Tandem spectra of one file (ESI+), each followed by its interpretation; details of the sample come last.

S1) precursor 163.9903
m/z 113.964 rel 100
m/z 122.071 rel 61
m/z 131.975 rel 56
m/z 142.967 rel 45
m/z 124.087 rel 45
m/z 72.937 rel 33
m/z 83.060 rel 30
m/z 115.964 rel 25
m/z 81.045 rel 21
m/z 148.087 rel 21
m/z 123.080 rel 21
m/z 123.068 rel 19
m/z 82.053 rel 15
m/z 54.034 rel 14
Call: Reads as iron adduct ion (FeC5H6N3+). A better scan would help confirm this. Retention 347 s.

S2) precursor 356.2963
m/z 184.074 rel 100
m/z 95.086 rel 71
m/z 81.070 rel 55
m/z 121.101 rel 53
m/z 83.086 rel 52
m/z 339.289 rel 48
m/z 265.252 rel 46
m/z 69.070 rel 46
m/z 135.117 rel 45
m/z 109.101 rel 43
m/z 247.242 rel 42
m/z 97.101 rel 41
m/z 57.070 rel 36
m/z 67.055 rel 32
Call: Small ions: 135.117 C10H15+, 121.101 C9H13+, 109.101 C8H13+, 97.101 C7H13+, 95.086 C7H11+, 83.086 C6H11+, 81.070 C6H9+, 69.070 C5H9+, 67.055 C5H7+, 57.070 C4H9+. No confident formula. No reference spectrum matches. Retention 307 s.

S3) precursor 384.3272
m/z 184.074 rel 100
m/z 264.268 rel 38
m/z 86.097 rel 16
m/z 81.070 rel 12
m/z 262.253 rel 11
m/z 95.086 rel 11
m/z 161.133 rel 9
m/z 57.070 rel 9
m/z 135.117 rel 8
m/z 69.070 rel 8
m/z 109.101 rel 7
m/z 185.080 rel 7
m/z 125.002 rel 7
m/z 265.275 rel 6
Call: Small ions: 161.133 C12H17+, 135.117 C10H15+, 109.101 C8H13+, 95.086 C7H11+, 86.097 C5H12N+, 81.070 C6H9+, 69.070 C5H9+, 57.070 C4H9+. No confident formula. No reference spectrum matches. Retention 328 s.

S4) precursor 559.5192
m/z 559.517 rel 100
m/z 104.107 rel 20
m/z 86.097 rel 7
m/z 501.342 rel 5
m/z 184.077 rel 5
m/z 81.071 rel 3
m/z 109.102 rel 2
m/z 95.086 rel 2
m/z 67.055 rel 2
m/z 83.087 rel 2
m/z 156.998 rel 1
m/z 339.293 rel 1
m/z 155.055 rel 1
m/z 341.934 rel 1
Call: [M+Na]+ of C34H68N2O2; a weak lead is N-[2-(hexadecanoylamino)ethyl]hexadecanamide, CCCCCCCCCCCCCCCC(=O)NCCNC(=O)CCCCCCCCCCCCCCC or something close to it. Class: Fatty Acyls. Another ion of the same compound would help confirm this. Retention 317 s.
Peaks: 559.517 C34H68N2NaO2+ precursor; 109.102 C8H13+; 104.107 C5H14NO+; 95.086 C7H11+; 86.097 C5H12N+; 83.087 C6H11+; 81.071 C6H9+; 67.055 C5H7+

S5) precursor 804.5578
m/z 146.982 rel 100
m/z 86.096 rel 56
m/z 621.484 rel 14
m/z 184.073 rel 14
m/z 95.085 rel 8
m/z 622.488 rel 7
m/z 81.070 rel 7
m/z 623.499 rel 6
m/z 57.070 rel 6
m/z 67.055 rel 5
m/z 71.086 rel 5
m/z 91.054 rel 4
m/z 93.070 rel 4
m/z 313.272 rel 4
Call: C44H80NNaO8P+; most likely C44H80NO8P as [M+Na]+. No structure assigned. Class: Glycerophospholipids. Retention 464 s.
Peaks: 146.982 C2H5NaO4P+; 95.085 C7H11+; 93.070 C7H9+; 91.054 C7H7+; 86.096 C5H12N+; 81.070 C6H9+; 71.086 C5H11+; 67.055 C5H7+; 57.070 C4H9+

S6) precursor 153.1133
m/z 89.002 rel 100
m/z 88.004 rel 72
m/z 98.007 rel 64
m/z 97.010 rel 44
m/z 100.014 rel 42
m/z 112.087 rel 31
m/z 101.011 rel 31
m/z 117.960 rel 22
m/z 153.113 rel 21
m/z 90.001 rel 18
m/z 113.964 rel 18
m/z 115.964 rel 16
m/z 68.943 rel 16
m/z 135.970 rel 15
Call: Best ion formula, uncertain: C7H13N4+. Much of the strong signal is not assigned to this ion. Retention 466 s.

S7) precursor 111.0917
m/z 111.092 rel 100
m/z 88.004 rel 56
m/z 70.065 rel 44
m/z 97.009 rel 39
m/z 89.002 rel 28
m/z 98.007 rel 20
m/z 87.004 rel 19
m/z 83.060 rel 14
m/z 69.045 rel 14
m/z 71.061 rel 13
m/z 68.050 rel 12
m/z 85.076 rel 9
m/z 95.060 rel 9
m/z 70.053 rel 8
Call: Composition C6H11N2+; not identified further. Retention 379 s.

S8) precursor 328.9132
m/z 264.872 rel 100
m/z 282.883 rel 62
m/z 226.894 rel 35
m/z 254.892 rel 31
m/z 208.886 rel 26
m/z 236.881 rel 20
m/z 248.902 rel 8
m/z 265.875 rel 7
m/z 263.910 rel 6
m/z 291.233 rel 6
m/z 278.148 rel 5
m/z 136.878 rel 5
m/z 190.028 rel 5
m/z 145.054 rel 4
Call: Likely inorganic or metal-containing ion. Retention 496 s.

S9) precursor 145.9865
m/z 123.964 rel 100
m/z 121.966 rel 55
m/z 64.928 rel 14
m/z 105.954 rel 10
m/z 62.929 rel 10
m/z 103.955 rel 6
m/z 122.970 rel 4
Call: Likely inorganic or metal-containing ion. Retention 426 s.

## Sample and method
Species: Mus musculus
Mass spectrometer: Q-Exactive
Preparation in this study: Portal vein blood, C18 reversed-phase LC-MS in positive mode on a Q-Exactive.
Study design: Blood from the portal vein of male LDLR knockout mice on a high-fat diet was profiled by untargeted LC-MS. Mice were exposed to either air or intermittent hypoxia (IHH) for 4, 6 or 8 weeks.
Sample: treatment: air (control); genotype: LDLR knockout; latitude and longitude as deposited: 32.84 N, 117.26 W; time: 6 weeks; material: portal vein blood; method: C18 reversed-phase, positive mode, Q-Exactive; medium: high-fat diet
Study: Mouse Blood Metabolites
Keywords: Mouse, Blood
